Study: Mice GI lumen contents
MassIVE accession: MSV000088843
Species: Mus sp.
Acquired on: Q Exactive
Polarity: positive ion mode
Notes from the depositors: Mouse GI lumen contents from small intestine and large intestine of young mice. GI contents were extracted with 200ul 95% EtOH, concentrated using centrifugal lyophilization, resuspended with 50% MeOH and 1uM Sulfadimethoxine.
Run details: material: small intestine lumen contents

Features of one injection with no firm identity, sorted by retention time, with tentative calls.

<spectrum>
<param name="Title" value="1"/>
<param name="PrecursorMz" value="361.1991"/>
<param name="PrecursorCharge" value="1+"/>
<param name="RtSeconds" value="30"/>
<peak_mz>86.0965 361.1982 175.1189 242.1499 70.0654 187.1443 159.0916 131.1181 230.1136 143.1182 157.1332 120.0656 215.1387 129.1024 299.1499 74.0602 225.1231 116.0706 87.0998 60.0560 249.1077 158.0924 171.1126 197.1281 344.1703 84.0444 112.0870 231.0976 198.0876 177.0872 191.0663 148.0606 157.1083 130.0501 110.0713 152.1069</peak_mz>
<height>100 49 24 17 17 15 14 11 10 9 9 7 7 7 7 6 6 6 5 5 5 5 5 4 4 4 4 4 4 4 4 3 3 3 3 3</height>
<annotation>"C5H12N+" "precursor" "C6H15N4O2+" "C11H20N3O3+" "C4H8N+" "C9H19N2O2+" "C10H11N2+" "C6H15N2O+" "" "C7H15N2O+" "C8H17N2O+" "C4H10NO3+" "C10H19N2O3+" "C6H13N2O+" "C16H19N4O2+ loss of CH6N2O" "C3H8NO+" "C11H17N2O3+" "C5H10NO2+" "" "" "" "C6H12N3O2+" "C8H15N2O2+" "C10H17N2O2+" "" "C4H6NO+" "C5H10N3+" "" "C8H12N3O3+" "" "" "" "" "" "" ""</annotation>
</spectrum>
Tentatively tryptophylarginine, NC(N)=NCCCC(NC(=O)C(N)Cc1c[nH]c2ccccc12)C(=O)O or a related isomer (C17H24N6O3, [M+H]+). A better scan would help confirm this. Estimated probability 0.50.
Structure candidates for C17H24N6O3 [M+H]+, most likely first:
- N=C(N)NCCCC(N)C(=O)NC(Cc1c[nH]c2ccccc12)C(=O)O, p=0.19
- tryptophylarginine, NC(N)=NCCCC(NC(=O)C(N)Cc1c[nH]c2ccccc12)C(=O)O, p=0.13
- NC(N)=NCCCC(N)C(=O)OC(=O)C(N)Cc1c[nH]c2ccccc12, p=0.07
- not listed, p=0.61

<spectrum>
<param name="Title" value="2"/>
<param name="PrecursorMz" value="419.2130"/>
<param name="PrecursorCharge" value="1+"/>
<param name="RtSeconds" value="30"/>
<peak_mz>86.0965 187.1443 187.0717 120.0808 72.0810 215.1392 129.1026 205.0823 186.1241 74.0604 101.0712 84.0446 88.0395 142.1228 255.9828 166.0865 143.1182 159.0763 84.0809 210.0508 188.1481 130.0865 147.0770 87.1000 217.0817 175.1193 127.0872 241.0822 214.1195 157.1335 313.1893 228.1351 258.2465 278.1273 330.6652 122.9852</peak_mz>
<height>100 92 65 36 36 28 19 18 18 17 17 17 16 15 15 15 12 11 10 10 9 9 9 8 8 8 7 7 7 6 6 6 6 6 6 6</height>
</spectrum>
By mass alone: 166.0865 C9H12NO2+, 159.0763 C6H11N2O3+, 157.1335 C8H17N2O+, 147.0770 C5H11N2O3+, 143.1182 C7H15N2O+, 142.1228 C8H16NO+, 130.0865 C6H12NO2+, 129.1026 C6H13N2O+, 127.0872 C6H11N2O+, 120.0808 C8H10N+, 101.0712 C4H9N2O+, 88.0395 C3H6NO2+, 86.0965 C5H12N+, 84.0809 C5H10N+, 84.0446 C4H6NO+, 74.0604 C3H8NO+, 72.0810 C4H10N+. Often a marker: 120.0808 (phenylalanine immonium), 86.0965 (leucine or isoleucine immonium), 84.0446 (glutamate or glutamine fragment); isomers are possible. No confident formula. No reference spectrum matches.

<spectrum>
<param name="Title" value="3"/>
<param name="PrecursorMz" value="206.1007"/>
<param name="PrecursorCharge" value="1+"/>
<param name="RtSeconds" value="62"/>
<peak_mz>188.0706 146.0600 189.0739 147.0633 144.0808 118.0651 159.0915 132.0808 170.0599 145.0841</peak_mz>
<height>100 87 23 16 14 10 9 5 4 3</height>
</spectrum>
Likely Tryptophan, NC(Cc1c[nH]c2ccccc12)C(=O)O (C11H12N2O2, [M+H]+). Likely class: Indoles and derivatives. What was isolated is the M+1 isotope of that ion. Estimated probability 0.79.

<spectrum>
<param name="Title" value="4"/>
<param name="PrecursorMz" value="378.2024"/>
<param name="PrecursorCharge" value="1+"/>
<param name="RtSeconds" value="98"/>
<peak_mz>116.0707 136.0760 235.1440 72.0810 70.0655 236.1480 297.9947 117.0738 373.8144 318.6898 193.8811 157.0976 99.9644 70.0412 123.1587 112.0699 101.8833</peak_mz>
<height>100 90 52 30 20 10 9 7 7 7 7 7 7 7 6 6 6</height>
<annotation>"C5H10NO2+" "C8H10NO+" "C13H19N2O2+" "C4H10N+" "C4H8N+" "" "" "" "" "" "" "C7H13N2O2+" "" "" "" "" ""</annotation>
</spectrum>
Tentatively Tyr-Val-Pro, CC(C)C(NC(=O)C(N)Cc1ccc(O)cc1)C(=O)N1CCCC1C(=O)O or a related isomer (C19H27N3O5, [M+H]+). Likely class: Carboxylic acids and derivatives. Estimated probability 0.52.
Structure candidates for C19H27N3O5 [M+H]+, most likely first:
- Val-Tyr-Pro, CC(C)C(N)C(=O)NC(Cc1ccc(O)cc1)C(=O)N1CCCC1C(=O)O, p=0.27
- Tyr-Val-Pro, CC(C)C(NC(=O)C(N)Cc1ccc(O)cc1)C(=O)N1CCCC1C(=O)O, p=0.20
- not listed, p=0.53

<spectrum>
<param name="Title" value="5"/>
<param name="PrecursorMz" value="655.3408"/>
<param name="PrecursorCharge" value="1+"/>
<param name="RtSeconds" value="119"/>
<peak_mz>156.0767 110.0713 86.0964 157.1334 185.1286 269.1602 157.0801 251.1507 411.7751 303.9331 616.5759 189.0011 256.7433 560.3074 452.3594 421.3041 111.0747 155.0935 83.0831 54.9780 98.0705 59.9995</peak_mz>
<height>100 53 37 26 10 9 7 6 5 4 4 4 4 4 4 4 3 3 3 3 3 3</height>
<annotation>"C6H10N3O2+" "C5H8N3+" "C5H12N+" "C8H17N2O+" "C9H17N2O2+" "" "" "C12H19N4O2+" "" "" "" "" "" "" "" "" "" "" "" "" "" ""</annotation>
</spectrum>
Ion C28H47N8O10+, likely [M+H]+ of C28H46N8O10; structure open. Estimated probability 0.72.

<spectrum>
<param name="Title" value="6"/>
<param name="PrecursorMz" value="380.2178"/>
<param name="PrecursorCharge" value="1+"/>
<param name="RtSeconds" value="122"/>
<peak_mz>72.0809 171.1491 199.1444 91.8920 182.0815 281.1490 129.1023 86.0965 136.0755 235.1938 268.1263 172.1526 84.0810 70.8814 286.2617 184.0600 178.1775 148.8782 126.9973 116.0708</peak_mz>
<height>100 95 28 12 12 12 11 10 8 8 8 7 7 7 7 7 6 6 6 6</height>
<annotation>"C4H10N+" "C9H19N2O+" "C10H19N2O2+" "" "C9H12NO3+" "C14H21N2O4+ loss of C5H9NO" "C6H13N2O+" "C5H12N+" "C8H10NO+" "" "" "" "C5H10N+" "" "" "C8H10NO4+" "" "" "" "C5H10NO2+"</annotation>
</spectrum>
Tentatively Val-Val-Tyr, CC(C)C(N)C(=O)NC(C(=O)NC(Cc1ccc(O)cc1)C(=O)O)C(C)C or a related isomer (C19H29N3O5, [M+H]+). Likely class: Polypeptides. Estimated probability 0.69.
Structure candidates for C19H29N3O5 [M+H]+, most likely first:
- Val-Val-Tyr, CC(C)C(N)C(=O)NC(C(=O)NC(Cc1ccc(O)cc1)C(=O)O)C(C)C, p=0.69
- not listed, p=0.31

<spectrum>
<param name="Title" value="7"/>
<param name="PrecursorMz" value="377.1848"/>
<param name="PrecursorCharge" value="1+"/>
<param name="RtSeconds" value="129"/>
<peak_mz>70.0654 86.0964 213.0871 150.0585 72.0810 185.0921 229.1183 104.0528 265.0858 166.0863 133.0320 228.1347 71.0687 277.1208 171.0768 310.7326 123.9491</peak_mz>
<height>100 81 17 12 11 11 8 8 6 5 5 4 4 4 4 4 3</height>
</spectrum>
By mass alone: 86.0964 C5H12N+, 72.0810 C4H10N+, 70.0654 C4H8N+. Often a marker: 86.0964 (leucine or isoleucine immonium), 70.0654 (proline immonium); isomers are possible. Tentative formulas, best first: C15H29N4O5S+ (score 0.37, explains 90%). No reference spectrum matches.

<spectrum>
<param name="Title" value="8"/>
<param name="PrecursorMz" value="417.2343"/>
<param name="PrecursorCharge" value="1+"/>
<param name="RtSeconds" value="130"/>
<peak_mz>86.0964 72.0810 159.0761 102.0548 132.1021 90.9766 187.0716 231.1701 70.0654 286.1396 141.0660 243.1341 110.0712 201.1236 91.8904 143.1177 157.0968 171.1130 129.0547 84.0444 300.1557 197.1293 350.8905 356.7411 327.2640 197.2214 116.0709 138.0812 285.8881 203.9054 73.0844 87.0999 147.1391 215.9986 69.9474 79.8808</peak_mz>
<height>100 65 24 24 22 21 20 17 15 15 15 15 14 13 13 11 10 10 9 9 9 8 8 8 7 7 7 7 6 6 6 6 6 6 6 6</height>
<annotation>"C5H12N+" "C4H10N+" "C6H11N2O3+" "C4H8NO2+" "C6H14NO2+" "" "C7H11N2O4+" "C11H23N2O3+" "C4H8N+" "C12H20N3O5+" "C6H9N2O2+" "C11H19N2O4+" "C5H8N3+" "C9H17N2O3+" "" "C7H15N2O+" "C7H13N2O2+" "C8H15N2O2+" "C6H9O3+" "C4H6NO+" "C13H22N3O5+" "C10H17N2O2+" "" "" "" "" "C5H10NO2+" "" "" "" "" "" "" "" "" ""</annotation>
</spectrum>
Ion C18H33N4O7+, likely [M+H]+ of C18H32N4O7; structure open. Estimated probability 0.76.
